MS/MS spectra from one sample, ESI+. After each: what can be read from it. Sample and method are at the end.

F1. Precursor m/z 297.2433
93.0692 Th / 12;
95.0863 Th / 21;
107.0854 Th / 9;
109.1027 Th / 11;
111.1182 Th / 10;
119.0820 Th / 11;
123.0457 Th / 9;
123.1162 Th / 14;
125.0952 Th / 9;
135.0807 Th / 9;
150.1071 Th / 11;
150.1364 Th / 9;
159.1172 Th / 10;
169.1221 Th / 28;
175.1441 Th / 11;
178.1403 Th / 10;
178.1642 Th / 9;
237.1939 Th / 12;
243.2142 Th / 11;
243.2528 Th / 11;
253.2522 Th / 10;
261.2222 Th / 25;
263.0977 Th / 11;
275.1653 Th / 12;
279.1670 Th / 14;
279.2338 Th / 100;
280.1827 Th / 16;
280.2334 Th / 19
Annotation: Best ion formula, uncertain: C18H33O3+. (p = 0.87). Retention time: 6.3 min.
Fragment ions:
  93.0692 = C7H9+
  95.0863 = C7H11+
  107.0854 = C8H11+ (loss of C10H22O3)
  109.1027 = C8H13+ (loss of C10H20O3)
  111.1182 = C8H15+ (loss of C10H18O3)
  123.0457 = C7H7O2+ (loss of C11H26O)
  123.1162 = C9H15+ (loss of C9H18O3)
  125.0952 = C8H13O+ (loss of C10H20O2)
  135.0807 = C9H11O+ (loss of C9H22O2)
  159.1172 = C12H15+ (loss of C6H18O3)
  169.1221 = C10H17O2+ (loss of C8H16O)
  253.2522 = C17H33O+ (loss of CO2)
  261.2222 = C18H29O+ (loss of 2 H2O)
  279.2338 = C18H31O2+ (loss of H2O)

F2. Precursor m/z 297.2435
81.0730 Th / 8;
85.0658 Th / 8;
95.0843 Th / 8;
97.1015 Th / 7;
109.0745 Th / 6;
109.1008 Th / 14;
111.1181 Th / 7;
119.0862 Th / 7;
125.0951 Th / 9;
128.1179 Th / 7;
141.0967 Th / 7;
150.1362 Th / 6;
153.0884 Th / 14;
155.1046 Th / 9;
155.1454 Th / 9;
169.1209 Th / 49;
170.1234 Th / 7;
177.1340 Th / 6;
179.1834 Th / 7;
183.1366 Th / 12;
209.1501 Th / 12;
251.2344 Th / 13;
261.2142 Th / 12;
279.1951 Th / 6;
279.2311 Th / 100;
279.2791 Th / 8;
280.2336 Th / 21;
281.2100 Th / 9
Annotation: Best ion formula, uncertain: C18H33O3+. (p = 0.85). Retention time: 6.4 min.
Fragment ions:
  85.0658 = C5H9O+
  95.0843 = C7H11+
  97.1015 = C7H13+
  109.1008 = C8H13+ (loss of C10H20O3)
  111.1181 = C8H15+ (loss of C10H18O3)
  119.0862 = C9H11+ (loss of C9H22O3)
  125.0951 = C8H13O+ (loss of C10H20O2)
  169.1209 = C10H17O2+ (loss of C8H16O)
  183.1366 = C11H19O2+ (loss of C7H14O)
  251.2344 = C17H31O+ (loss of CH2O2)
  279.2311 = C18H31O2+ (loss of H2O)
  281.2100 = C17H29O3+ (loss of CH4)

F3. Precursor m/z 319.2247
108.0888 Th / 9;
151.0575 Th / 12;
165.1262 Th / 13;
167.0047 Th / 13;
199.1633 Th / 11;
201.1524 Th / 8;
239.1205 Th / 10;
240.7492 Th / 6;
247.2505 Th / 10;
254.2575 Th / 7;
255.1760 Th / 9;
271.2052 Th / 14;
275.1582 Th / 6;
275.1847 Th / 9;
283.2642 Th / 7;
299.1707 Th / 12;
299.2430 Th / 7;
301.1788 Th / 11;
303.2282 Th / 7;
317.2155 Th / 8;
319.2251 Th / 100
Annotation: Best ion formula, uncertain: C20H31O3+. A better scan would help confirm this. Retention time: 6.4 min.

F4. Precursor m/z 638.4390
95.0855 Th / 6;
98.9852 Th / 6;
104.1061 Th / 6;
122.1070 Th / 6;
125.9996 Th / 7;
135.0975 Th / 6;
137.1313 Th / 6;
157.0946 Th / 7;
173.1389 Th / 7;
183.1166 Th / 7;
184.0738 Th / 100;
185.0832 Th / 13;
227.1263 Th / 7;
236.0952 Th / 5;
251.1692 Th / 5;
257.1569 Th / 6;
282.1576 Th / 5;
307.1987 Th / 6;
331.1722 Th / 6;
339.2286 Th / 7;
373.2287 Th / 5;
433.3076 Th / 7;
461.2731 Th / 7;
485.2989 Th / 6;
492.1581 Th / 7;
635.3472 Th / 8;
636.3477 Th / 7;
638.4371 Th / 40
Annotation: A weak lead: PS O-26:0, C32H64NO9P, [M+H]+. (p = 0.57). Retention time: 6.4 min.
Fragment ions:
  95.0855 = C7H11+
  98.9852 = H4O4P+
  104.1061 = C5H14NO+
  137.1313 = C10H17+
  227.1263 = C12H19O4+
  433.3076 = C23H46O5P+
  638.4371 = C32H65NO9P+ (precursor)

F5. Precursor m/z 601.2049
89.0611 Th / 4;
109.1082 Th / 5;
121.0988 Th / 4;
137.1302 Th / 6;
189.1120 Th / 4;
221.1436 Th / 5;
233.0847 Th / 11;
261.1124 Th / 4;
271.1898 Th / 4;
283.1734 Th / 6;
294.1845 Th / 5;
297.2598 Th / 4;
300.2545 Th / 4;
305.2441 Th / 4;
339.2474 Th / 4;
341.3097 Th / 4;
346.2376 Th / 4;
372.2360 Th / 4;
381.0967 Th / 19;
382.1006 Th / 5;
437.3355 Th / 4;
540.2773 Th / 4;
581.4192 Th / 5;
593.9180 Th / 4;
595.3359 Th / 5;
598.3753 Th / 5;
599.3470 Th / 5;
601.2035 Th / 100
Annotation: Best ion formula, uncertain: C25H38NaO15+. This spectrum alone may not be enough to confirm it. Retention time: 6.5 min.

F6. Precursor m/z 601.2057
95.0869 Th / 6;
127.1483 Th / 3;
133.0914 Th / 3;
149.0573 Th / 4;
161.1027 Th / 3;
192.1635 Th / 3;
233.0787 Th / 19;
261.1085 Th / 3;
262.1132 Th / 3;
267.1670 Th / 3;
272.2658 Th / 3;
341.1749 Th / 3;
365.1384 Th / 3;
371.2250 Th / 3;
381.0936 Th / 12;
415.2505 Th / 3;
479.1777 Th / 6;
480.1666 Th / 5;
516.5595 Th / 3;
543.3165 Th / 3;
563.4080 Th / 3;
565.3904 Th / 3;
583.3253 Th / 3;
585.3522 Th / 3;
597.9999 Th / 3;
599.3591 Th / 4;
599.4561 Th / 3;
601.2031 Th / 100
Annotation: Fragments with one fitting formula: 127.1483 C9H19+, 95.0869 C7H11+. Formula: undetermined. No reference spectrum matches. Retention time: 6.5 min.

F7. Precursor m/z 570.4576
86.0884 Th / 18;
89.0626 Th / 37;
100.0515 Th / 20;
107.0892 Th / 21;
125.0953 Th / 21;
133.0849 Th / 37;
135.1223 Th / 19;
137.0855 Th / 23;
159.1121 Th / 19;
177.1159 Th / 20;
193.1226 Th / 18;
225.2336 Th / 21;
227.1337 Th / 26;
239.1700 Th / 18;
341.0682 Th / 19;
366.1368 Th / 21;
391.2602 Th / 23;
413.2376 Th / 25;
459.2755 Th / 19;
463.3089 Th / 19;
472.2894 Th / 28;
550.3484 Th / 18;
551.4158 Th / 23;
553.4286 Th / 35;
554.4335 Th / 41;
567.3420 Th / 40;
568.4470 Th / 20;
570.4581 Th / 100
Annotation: Best ion formula, uncertain: C29H64NO9+. A better scan would help confirm this. Much of the strong signal is not assigned to this ion. Retention time: 6.5 min.

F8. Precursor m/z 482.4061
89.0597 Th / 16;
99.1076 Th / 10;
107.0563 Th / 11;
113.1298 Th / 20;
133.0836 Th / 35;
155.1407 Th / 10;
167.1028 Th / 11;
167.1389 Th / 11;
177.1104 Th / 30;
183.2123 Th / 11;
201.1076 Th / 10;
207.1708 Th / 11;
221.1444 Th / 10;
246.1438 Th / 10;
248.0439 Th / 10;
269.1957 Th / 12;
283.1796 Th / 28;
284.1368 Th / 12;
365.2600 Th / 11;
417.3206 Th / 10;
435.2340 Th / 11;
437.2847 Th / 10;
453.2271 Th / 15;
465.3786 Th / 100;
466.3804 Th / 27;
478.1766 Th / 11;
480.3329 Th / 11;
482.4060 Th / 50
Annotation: Best ion formula, uncertain: C25H56NO7+. A better scan would help confirm this. Much of the strong signal is not assigned to this ion. Retention time: 6.6 min.

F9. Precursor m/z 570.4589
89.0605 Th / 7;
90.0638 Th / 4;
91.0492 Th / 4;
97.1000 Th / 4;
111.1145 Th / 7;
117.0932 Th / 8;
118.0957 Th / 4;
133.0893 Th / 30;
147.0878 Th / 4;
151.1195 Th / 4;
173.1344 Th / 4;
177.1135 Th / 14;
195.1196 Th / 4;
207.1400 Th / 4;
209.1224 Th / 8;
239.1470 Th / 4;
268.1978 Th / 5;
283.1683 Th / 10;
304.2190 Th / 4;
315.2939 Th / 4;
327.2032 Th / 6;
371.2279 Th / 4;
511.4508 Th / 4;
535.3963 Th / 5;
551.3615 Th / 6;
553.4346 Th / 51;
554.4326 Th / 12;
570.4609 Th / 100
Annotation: Best ion formula, uncertain: C29H64NO9+. Class: Organooxygen compounds. A better scan would help confirm this. (p = 0.86). Retention time: 6.6 min.
Fragment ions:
  89.0605 = C4H9O2+
  97.1000 = C7H13+
  173.1344 = C13H17+
  177.1135 = C8H17O4+
  207.1400 = C13H19O2+
  239.1470 = C10H23O6+
  327.2032 = C14H31O8+
  371.2279 = C16H35O9+ (loss of C13H29N)
  553.4346 = C29H61O9+ (loss of NH3)
  554.4326 = C28H60NO9+ (loss of CH4)
  570.4609 = C29H64NO9+ (precursor)

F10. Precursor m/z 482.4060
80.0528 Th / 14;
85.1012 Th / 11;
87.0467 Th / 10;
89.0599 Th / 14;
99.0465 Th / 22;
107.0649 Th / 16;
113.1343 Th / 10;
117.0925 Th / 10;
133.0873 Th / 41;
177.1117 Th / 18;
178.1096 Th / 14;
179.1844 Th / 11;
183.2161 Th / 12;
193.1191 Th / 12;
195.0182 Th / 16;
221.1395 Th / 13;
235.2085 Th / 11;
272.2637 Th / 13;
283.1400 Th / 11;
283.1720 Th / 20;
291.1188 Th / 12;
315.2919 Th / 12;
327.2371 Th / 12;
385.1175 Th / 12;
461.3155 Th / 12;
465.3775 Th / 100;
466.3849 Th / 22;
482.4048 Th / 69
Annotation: Ion C25H56NO7+, likely [M+NH4]+ of C25H52O7; structure open. A better scan would help confirm this. (p = 0.80). Retention time: 6.6 min.
Fragment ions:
  85.1012 = C6H13+
  113.1343 = C8H17+
  117.0925 = C6H13O2+
  178.1096 = C7H16NO4+
  235.2085 = C16H27O+
  283.1720 = C12H27O7+ (loss of C13H29N)
  465.3775 = C25H53O7+ (loss of NH3)
Ranked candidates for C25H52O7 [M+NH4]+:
  0.27 CCCCCCCCCCCCCOCCOCCOCCOCCOCCOCCO
  0.12 CC(C)CCCCCCCCCCOCCOCCOCCOCCOCCOCCO
  0.61 other

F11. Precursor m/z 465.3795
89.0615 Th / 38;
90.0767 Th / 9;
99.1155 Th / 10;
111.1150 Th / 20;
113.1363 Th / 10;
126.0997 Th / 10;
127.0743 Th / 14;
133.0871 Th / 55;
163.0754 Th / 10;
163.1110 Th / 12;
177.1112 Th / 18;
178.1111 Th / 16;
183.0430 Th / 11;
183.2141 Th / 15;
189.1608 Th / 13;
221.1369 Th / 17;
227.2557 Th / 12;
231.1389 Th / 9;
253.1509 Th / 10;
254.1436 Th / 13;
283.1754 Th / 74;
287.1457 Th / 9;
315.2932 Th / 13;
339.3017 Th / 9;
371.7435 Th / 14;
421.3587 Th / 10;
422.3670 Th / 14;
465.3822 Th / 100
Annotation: Best ion formula, uncertain: C25H53O7+. Retention time: 6.7 min.

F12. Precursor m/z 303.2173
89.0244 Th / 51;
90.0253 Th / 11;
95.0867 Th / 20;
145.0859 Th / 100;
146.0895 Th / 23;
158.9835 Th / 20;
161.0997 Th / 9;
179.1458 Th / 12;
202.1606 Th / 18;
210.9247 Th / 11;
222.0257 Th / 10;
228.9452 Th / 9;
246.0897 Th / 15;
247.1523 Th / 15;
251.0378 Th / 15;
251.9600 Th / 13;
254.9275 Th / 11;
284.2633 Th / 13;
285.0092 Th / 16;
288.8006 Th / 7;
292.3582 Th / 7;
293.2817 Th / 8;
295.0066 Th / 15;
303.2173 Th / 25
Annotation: The ion is C16H31O5+. A better scan would help confirm this. Retention time: 6.7 min.

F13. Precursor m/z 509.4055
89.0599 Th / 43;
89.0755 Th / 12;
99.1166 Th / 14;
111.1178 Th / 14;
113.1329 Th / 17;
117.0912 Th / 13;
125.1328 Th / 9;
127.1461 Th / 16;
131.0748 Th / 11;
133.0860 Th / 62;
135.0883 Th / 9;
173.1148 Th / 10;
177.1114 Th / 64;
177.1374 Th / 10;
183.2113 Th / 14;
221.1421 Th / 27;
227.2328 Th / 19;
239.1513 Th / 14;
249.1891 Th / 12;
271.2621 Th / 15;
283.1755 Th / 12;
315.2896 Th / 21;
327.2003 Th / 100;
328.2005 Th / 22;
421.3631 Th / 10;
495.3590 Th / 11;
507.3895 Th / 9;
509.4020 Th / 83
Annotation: Ion C27H57O8+, likely [M+H]+ of C27H56O8; structure open. (p = 0.85). Retention time: 6.8 min.
Fragment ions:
  99.1166 = C7H15+
  111.1178 = C8H15+
  113.1329 = C8H17+
  117.0912 = C6H13O2+
  125.1328 = C9H17+
  183.2113 = C13H27+
  239.1513 = C10H23O6+
  271.2621 = C17H35O2+
  283.1755 = C12H27O7+
  315.2896 = C19H39O3+ (loss of C8H18O5)
  327.2003 = C14H31O8+ (loss of C13H26)
  509.4020 = C27H57O8+ (precursor)
Ranked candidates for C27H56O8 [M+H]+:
  0.27 CCCCCCCCCCCCCOCCOCCOCCOCCOCCOCCOCCO
  0.11 CC(C)CCCCCCCCCCOCCOCCOCCOCCOCCOCCOCCO
  0.62 other

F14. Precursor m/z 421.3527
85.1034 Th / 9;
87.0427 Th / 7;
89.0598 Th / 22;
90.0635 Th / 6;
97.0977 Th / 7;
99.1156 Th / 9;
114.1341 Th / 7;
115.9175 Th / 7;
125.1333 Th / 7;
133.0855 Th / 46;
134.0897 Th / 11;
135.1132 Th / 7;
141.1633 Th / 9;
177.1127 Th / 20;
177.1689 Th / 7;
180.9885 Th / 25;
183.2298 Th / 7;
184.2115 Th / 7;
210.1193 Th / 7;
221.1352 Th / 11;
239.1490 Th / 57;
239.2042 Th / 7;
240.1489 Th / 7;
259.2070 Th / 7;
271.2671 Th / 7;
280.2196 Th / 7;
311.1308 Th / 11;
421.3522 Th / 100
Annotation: Ion C23H49O6+, likely [M+H]+ of C23H48O6; structure open. Retention time: 6.8 min.

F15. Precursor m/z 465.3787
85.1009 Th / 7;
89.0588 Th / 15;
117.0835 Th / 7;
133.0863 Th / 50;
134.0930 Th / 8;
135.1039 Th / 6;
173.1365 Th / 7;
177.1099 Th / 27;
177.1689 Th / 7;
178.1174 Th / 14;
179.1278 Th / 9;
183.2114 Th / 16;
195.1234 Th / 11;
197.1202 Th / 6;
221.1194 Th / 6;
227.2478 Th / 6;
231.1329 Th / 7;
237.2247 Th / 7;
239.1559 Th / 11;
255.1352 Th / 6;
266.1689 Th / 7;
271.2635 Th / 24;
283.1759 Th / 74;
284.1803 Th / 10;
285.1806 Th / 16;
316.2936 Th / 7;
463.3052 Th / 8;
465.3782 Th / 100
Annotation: Best ion formula, uncertain: C25H53O7+. (p = 0.57). Retention time: 6.8 min.
Fragment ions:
  85.1009 = C6H13+
  179.1278 = C8H19O4+
  183.2114 = C13H27+
  195.1234 = C8H19O5+
  271.2635 = C17H35O2+ (loss of C8H18O5)
  283.1759 = C12H27O7+ (loss of C13H26)
  465.3782 = C25H53O7+ (precursor)
Ranked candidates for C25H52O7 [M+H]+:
  0.37 CCCCCCCCCCCCCOCCOCCOCCOCCOCCOCCO
  0.03 CC(C)CCCCCCCCCCOCCOCCOCCOCCOCCOCCO
  0.60 other

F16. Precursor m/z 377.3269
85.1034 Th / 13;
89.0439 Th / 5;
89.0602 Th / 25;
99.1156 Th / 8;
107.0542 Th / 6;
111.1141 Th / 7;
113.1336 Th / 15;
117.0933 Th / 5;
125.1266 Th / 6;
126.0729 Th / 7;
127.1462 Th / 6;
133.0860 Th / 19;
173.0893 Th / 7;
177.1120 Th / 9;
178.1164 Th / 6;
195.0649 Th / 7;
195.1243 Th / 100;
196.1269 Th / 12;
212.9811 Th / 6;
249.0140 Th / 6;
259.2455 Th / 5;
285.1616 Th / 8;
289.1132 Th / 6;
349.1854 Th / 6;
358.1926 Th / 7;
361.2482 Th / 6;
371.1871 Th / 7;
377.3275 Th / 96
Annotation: Best ion formula, uncertain: C21H45O5+. (p = 0.57). Retention time: 6.8 min.
Fragment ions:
  99.1156 = C7H15+
  113.1336 = C8H17+
  195.1243 = C8H19O5+ (loss of C13H26)
  377.3275 = C21H45O5+ (precursor)
Ranked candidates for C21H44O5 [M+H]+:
  0.38 2-[2-[2-(2-tridecoxyethoxy)ethoxy]ethoxy]ethanol, CCCCCCCCCCCCCOCCOCCOCCOCCO
  0.03 2-[2-[2-[2-(11-methyldodecoxy)ethoxy]ethoxy]ethoxy]ethanol, CC(C)CCCCCCCCCCOCCOCCOCCOCCO
  0.59 other

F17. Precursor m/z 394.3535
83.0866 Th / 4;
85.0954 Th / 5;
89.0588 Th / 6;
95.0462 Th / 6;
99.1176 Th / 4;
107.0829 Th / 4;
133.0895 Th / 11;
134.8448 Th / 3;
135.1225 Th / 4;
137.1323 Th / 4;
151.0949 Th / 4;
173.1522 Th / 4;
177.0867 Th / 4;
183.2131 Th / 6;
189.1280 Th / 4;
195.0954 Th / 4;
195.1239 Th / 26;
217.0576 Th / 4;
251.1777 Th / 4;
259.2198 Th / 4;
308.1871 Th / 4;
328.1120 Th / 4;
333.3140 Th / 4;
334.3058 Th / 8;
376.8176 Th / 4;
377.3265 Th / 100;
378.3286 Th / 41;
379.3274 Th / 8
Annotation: Ion C21H48NO5+, likely [M+NH4]+ of C21H44O5; structure open. A better scan would help confirm this. (p = 0.70). Retention time: 6.8 min.
Fragment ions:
  83.0866 = C6H11+
  173.1522 = C10H21O2+
  195.1239 = C8H19O5+ (loss of C13H29N)
  377.3265 = C21H45O5+ (loss of NH3)

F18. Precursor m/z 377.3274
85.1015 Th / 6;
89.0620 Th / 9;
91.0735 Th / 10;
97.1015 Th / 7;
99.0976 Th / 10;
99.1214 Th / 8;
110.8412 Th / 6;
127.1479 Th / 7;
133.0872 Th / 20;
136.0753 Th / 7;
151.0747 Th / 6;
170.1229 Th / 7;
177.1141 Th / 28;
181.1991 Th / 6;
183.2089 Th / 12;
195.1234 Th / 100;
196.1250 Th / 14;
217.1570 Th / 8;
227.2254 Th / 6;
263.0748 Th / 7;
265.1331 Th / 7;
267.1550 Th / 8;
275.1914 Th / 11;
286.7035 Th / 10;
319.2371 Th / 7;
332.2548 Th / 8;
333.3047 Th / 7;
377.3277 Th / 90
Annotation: Best ion formula, uncertain: C21H45O5+. (p = 0.64). Retention time: 6.8 min.
Fragment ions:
  85.1015 = C6H13+
  97.1015 = C7H13+
  127.1479 = C9H19+
  183.2089 = C13H27+ (loss of C8H18O5)
  195.1234 = C8H19O5+ (loss of C13H26)
  377.3277 = C21H45O5+ (precursor)
Ranked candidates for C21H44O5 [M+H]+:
  0.38 2-[2-[2-(2-tridecoxyethoxy)ethoxy]ethoxy]ethanol, CCCCCCCCCCCCCOCCOCCOCCOCCO
  0.05 1-[2-[2-[2-(2-hexoxyethoxy)ethoxy]ethoxy]ethoxy]heptane, CCCCCCCOCCOCCOCCOCCOCCCCCC
  0.03 1-[2-[2-[2-(2-pentoxyethoxy)ethoxy]ethoxy]ethoxy]octane, CCCCCCCCOCCOCCOCCOCCOCCCCC
  0.54 other

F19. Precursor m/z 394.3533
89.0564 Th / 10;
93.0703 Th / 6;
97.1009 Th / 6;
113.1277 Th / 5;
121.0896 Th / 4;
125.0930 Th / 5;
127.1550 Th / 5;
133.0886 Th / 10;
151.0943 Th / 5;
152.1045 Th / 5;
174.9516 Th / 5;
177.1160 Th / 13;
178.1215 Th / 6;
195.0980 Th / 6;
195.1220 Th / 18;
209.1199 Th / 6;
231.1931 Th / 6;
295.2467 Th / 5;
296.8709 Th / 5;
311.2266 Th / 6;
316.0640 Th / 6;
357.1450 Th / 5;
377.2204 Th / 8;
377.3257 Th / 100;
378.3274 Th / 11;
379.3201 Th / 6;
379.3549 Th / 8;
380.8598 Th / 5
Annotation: Ion C21H48NO5+, likely [M+NH4]+ of C21H44O5; structure open. A better scan would help confirm this. (p = 0.92). Retention time: 6.8 min.
Fragment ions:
  93.0703 = C7H9+
  97.1009 = C7H13+
  195.1220 = C8H19O5+ (loss of C13H29N)
  377.3257 = C21H45O5+ (loss of NH3)
Ranked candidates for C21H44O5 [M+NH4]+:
  0.21 2-[2-[2-(2-tridecoxyethoxy)ethoxy]ethoxy]ethanol, CCCCCCCCCCCCCOCCOCCOCCOCCO
  0.09 2-[2-[2-[2-(11-methyldodecoxy)ethoxy]ethoxy]ethoxy]ethanol, CC(C)CCCCCCCCCCOCCOCCOCCOCCO
  0.03 CCCCCCCCCC(C)CCOCCOCCOCCOCCO (in silico)
  0.67 other

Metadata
Mass spectrometer: maXis
Method: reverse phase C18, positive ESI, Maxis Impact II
Run type: blank
Data set: Lululemon clothes study
